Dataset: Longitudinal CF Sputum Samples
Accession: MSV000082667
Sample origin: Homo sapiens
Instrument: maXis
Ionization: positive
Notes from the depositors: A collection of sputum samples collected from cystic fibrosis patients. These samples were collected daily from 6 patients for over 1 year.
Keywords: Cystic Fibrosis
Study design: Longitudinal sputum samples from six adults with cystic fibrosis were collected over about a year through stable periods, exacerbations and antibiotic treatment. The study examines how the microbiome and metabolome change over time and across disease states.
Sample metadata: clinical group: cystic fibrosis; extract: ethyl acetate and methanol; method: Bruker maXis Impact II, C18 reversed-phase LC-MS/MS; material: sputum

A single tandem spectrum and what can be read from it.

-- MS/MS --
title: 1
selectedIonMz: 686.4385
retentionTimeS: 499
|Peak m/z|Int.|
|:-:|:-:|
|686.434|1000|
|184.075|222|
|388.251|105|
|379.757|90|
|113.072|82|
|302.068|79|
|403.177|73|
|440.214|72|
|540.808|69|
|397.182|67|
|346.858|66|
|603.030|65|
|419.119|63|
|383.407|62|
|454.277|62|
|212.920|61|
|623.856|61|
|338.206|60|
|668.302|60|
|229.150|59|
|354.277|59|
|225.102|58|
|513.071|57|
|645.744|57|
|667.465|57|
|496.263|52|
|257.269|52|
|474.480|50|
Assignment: A weak lead: PS 30:2, C36H66NO10P, [M+H-H2O]+.
